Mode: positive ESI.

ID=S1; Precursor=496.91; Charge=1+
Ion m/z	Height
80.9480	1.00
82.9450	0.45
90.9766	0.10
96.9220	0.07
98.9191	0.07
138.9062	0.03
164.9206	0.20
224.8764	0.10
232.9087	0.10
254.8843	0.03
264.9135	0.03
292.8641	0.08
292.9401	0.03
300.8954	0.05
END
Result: Reads as inorganic or metal-containing ion. Retention 35 s.

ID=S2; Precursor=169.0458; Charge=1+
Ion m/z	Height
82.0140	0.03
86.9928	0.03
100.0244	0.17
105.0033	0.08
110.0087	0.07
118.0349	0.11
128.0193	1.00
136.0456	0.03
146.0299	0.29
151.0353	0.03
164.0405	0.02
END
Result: Likely magnesium adduct ion: MgC5H9N2O3+. Retention 36 s.

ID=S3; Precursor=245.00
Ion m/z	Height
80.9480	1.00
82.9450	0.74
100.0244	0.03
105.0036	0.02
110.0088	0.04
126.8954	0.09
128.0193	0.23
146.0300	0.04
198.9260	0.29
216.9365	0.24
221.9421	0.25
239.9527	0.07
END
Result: Reads as inorganic or metal-containing ion. Retention 36 s.

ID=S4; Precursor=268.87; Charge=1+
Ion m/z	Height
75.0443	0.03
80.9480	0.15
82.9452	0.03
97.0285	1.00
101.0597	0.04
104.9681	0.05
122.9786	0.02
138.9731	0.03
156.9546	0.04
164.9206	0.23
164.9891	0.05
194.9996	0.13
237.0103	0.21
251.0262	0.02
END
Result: Reads as inorganic or metal-containing ion. This scan alone may not settle the call. Retention 38 s.

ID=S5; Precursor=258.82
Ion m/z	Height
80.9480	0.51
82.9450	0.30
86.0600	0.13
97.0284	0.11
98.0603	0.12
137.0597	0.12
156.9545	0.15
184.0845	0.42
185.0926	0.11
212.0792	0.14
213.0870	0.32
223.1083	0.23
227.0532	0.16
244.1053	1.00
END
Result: Not annotated. Retention 39 s.

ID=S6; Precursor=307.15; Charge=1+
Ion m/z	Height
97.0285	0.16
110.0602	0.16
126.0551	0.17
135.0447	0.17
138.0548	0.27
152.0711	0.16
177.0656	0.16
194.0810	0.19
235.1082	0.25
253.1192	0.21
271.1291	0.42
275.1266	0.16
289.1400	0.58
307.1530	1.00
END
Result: Fragments with one fitting formula: 126.0551 C6H8NO2+, 110.0602 C6H8NO+, 97.0285 C5H5O2+. Retention 52 s.

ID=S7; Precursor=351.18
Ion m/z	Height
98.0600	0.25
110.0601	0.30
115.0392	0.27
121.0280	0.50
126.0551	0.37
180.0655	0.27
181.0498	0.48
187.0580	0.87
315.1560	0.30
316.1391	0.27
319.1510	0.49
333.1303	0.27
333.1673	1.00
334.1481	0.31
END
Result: Fragments with one fitting formula: 126.0551 C6H8NO2+, 115.0392 C5H7O3+, 110.0601 C6H8NO+, 98.0600 C5H8NO+. Retention 52 s.

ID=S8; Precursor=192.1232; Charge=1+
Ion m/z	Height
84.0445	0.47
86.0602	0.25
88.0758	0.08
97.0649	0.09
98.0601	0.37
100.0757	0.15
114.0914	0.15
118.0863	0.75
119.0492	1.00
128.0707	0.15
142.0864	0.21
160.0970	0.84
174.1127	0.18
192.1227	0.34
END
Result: Fragments with one fitting formula: 174.1127 C8H16NO3+, 160.0970 C7H14NO3+, 118.0863 C5H12NO2+, 114.0914 C6H12NO+, 100.0757 C5H10NO+, 88.0758 C4H10NO+, 86.0602 C4H8NO+. Retention 53 s.

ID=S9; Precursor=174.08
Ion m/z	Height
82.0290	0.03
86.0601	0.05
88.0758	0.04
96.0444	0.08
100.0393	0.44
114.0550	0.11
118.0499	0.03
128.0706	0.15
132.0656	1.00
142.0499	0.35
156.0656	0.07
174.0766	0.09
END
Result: Unknown. Retention 83 s.

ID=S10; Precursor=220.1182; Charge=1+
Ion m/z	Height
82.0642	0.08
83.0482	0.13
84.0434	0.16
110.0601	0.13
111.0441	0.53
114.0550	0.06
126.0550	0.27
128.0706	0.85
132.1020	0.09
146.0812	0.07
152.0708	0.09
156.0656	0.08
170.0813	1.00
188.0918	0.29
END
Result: Fragments with one fitting formula: 146.0812 C6H12NO3+, 132.1020 C6H14NO2+, 128.0706 C6H10NO2+, 114.0550 C5H8NO2+. Retention 89 s.

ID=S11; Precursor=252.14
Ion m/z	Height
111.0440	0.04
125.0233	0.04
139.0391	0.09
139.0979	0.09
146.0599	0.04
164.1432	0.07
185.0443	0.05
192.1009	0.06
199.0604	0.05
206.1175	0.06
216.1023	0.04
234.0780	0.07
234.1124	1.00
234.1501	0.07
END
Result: Fragments with one fitting formula: 164.1432 C11H18N+. Retention 103 s.

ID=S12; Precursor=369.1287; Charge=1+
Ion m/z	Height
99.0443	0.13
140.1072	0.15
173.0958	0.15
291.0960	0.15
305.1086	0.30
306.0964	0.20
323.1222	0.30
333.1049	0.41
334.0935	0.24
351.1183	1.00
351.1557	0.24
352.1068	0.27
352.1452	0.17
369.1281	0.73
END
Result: Fragments with one fitting formula: 140.1072 C8H14NO+, 99.0443 C5H7O2+. Retention 119 s.

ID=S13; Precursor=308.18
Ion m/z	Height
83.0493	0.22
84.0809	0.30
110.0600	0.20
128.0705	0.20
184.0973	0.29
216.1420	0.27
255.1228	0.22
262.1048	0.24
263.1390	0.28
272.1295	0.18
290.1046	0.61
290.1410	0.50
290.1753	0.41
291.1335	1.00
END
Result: Fragments with one fitting formula: 128.0705 C6H10NO2+, 110.0600 C6H8NO+, 84.0809 C5H10N+, 83.0493 C5H7O+. Often a marker: 84.0809 (lysine or pipecolate immonium); isomers are possible. Retention 158 s.

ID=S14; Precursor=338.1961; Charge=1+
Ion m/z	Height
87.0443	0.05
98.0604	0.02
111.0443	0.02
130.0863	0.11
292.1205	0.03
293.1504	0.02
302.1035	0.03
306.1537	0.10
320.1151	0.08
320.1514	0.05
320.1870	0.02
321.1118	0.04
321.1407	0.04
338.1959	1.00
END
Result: Fragments with one fitting formula: 130.0863 C6H12NO2+, 111.0443 C6H7O2+, 98.0604 C5H8NO+, 87.0443 C4H7O2+. Retention 163 s.

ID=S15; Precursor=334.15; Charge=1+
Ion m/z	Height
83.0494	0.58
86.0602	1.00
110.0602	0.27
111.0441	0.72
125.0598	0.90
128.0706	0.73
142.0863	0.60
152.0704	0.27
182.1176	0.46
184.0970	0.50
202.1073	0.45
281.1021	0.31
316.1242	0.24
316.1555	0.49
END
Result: Fragments with one fitting formula: 142.0863 C7H12NO2+, 128.0706 C6H10NO2+, 125.0598 C7H9O2+, 111.0441 C6H7O2+, 110.0602 C6H8NO+, 86.0602 C4H8NO+, 83.0494 C5H7O+. Retention 164 s.

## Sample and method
Source given for the study: environmental samples
Mass spectrometer: Q Exactive
Preparation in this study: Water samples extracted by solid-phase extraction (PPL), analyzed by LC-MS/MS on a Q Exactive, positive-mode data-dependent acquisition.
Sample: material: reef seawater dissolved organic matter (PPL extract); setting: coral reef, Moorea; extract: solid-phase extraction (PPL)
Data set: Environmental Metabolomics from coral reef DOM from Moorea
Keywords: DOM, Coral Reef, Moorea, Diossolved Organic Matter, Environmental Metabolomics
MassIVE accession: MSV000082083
